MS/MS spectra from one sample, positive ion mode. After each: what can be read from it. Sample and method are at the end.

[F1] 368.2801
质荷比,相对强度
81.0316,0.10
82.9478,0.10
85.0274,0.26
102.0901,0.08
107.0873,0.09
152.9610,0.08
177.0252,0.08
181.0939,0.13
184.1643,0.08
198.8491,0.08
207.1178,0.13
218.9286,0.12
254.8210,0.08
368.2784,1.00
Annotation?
The ion is C21H38NO4+. This scan alone may not settle the call. Observed at 5.8 min.

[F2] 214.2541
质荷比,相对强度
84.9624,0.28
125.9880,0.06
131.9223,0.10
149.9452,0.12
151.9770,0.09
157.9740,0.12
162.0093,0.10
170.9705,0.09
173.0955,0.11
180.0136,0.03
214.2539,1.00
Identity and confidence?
Ion formula probably C14H32N+. This scan alone may not settle the call. Observed at 5.8 min.

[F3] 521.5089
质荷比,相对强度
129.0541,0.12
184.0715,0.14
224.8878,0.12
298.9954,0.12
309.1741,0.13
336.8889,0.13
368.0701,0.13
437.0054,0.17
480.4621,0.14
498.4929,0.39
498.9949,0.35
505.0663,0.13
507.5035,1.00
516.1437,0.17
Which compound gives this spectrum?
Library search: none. Formula: undetermined. Observed at 5.9 min.

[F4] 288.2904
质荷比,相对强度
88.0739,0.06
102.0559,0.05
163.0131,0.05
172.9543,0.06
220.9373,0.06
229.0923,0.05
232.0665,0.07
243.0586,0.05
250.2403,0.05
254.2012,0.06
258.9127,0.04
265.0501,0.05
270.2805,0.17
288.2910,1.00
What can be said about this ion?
The ion is C17H38NO2+. Observed at 5.8 min.

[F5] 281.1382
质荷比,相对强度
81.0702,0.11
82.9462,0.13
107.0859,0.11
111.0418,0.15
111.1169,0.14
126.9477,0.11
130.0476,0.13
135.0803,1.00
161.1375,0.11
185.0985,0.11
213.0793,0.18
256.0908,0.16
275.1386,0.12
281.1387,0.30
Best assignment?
Ion formula probably C15H21O5+. Observed at 6.2 min.

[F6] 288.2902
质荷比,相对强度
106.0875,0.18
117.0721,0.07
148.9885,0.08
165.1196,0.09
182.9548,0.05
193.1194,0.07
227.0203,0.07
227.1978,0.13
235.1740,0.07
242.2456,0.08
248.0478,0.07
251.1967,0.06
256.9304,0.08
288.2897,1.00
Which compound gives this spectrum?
Ion formula probably C17H38NO2+. Observed at 5.7 min.

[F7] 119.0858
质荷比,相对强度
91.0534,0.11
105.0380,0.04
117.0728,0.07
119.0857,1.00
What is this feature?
The ion is C9H11+. Observed at 6.2 min.

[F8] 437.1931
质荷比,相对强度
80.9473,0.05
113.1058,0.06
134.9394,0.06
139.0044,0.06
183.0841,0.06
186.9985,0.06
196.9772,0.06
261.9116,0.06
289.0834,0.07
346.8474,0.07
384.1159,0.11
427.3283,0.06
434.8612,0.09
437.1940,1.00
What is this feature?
Ion formula probably C24H30NaO6+. This scan alone may not settle the call. Observed at 6.1 min.

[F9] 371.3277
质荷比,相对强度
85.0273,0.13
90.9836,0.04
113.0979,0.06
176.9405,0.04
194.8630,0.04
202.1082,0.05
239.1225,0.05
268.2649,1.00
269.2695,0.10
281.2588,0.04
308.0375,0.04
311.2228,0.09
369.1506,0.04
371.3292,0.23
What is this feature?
Ion formula probably C21H43N2O3+. Observed at 6.3 min.
Annotated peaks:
  268.2649 = C17H34NO+
  281.2588 = C17H33N2O+
  371.3292 = precursor

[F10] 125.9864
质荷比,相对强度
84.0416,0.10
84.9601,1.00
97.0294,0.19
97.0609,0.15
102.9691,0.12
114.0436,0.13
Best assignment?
Likely inorganic or metal-containing ion. Observed at 5.6 min.

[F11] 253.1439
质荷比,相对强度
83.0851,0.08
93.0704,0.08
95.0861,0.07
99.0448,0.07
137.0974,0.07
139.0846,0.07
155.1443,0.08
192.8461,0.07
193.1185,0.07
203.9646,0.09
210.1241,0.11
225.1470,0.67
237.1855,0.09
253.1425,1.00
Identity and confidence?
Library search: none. Formula: undetermined. Fragments with one fitting formula: 99.0448 C5H7O2+, 95.0861 C7H11+, 93.0704 C7H9+, 83.0851 C6H11+. Observed at 5.8 min.

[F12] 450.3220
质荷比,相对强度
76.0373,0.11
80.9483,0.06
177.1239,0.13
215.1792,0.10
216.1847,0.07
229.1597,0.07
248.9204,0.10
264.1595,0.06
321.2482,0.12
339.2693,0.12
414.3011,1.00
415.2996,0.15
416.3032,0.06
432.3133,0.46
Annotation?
[M+H]+ of C26H43NO5; best candidate, uncertain: glycodeoxycholic acid, CC(CCC(=O)NCC(=O)O)C1CCC2C3CCC4CC(O)CCC4(C)C3CC(O)C12C. Likely class: Steroids and steroid derivatives. Observed at 5.6 min.
Annotated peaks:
  215.1792 = C16H23+
  229.1597 = C16H21O+
  264.1595 = C15H22NO3+
  339.2693 = C24H35O+
  414.3011 = C26H40NO3+
  432.3133 = C26H42NO4+
Chance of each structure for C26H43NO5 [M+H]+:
  glycodeoxycholic acid, CC(CCC(=O)NCC(=O)O)C1CCC2C3CCC4CC(O)CCC4(C)C3CC(O)C12C (58%)
  Glycohyodeoxycholic acid, CC(CCC(=O)NCC(=O)O)C1CCC2C3CC(O)C4CC(O)CCC4(C)C3CCC12C (4%)
  none of these (38%)

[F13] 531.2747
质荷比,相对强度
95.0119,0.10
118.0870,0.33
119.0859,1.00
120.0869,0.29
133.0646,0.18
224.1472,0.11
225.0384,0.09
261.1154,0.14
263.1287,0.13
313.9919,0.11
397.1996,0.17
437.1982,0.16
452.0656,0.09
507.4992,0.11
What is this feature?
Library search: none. Formula: undetermined. Fragments with one fitting formula: 119.0859 C9H11+, 118.0870 C5H12NO2+. Observed at 6.2 min.

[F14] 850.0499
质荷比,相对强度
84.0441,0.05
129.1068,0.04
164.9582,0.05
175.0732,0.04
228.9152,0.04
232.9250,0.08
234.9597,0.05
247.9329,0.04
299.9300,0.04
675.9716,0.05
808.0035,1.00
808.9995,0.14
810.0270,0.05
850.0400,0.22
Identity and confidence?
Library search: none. Formula: undetermined. Precursor loses C3H6 to 808.0035. Fragments with one fitting formula: 84.0441 C4H6NO+. Observed at 5.9 min.

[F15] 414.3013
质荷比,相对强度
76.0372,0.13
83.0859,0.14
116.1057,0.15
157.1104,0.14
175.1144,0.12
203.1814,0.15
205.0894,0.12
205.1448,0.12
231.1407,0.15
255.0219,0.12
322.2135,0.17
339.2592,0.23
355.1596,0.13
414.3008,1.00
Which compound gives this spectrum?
The ion is C26H40NO3+. This scan alone may not settle the call. Observed at 5.6 min.

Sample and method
Instrument: maXis 4G
Run details: run type: blank
Dataset: Nobel twin study blood plasma
Keywords: blood, serum, twins, NAFLD, Cirrhosis
Accession: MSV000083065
